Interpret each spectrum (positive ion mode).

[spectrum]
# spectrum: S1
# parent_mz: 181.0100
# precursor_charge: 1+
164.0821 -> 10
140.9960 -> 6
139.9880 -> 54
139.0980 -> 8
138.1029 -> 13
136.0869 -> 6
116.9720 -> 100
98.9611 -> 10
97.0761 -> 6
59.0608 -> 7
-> Formula: undetermined. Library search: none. tR 7.4 min.

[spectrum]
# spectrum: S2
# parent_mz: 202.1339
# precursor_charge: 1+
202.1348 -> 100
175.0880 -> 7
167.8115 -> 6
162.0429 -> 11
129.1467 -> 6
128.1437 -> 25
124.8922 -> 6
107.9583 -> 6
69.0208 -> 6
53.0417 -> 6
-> Ion formula probably C12H16N3+. A better scan would help confirm this. tR 7.4 min.

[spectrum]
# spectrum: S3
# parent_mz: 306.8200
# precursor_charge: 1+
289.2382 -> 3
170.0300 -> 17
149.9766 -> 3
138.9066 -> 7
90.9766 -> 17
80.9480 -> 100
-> Reads as inorganic or metal-containing ion. tR 7.5 min.

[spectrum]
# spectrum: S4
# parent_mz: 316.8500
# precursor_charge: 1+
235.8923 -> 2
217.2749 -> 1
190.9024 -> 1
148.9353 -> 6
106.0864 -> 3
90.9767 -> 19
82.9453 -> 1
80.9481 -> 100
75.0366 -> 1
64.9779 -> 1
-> Reads as inorganic or metal-containing ion. tR 7.5 min.

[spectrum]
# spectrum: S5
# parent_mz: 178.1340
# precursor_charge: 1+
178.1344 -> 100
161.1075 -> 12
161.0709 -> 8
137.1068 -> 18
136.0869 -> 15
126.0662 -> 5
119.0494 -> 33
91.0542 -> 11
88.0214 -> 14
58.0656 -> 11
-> Ion formula probably C10H16N3+. A better scan would help confirm this. tR 7.5 min.
Peak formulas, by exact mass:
178.1344 precursor
161.1075 C10H13N2+ loss of NH3
137.1068 C8H13N2+ loss of C2H3N
136.0869 C7H10N3+ loss of C3H6
91.0542 C7H7+ loss of C3H9N3
58.0656 C3H8N+

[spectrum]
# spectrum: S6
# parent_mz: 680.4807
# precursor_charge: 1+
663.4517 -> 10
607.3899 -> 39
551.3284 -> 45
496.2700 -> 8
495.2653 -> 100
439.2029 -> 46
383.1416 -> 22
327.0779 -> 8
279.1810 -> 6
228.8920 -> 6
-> [M+NH4]+ of C42H63O4P, probably Tris(2,4-di-tert-butylphenyl)phosphate, CC(C)(C)c1ccc(OP(=O)(Oc2ccc(C(C)(C)C)cc2C(C)(C)C)Oc2ccc(C(C)(C)C)cc2C(C)(C)C)c(C(C)(C)C)c1. tR 7.5 min.
Peak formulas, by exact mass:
663.4517 C42H64O4P+ loss of NH3
607.3899 C38H56O4P+ loss of C4H11N
551.3284 C34H48O4P+
495.2653 C30H40O4P+
439.2029 C26H32O4P+
383.1416 C22H24O4P+
327.0779 C18H16O4P+
Structure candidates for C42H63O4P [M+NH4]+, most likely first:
83% Tris(2,4-di-tert-butylphenyl)phosphate, CC(C)(C)c1ccc(OP(=O)(Oc2ccc(C(C)(C)C)cc2C(C)(C)C)Oc2ccc(C(C)(C)C)cc2C(C)(C)C)c(C(C)(C)C)c1
17% not listed

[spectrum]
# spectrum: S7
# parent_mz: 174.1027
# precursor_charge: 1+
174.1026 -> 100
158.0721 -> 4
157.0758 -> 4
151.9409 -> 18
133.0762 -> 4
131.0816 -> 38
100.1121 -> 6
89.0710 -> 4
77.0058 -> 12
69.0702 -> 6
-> Ion formula probably C10H12N3+. Possibly formed in the source. tR 7.6 min.

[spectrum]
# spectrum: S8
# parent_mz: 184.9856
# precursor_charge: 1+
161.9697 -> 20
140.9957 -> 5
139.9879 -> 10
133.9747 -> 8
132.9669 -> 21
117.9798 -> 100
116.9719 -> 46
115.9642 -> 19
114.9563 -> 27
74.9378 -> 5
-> Reads as inorganic or metal-containing ion. tR 7.6 min.

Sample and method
Source given for the study: environmental samples
Acquired on: Q Exactive
Preparation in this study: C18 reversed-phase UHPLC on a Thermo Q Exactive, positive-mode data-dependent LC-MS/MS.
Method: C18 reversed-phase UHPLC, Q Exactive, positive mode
Dataset: EMP 500 Metabolomics
Accession: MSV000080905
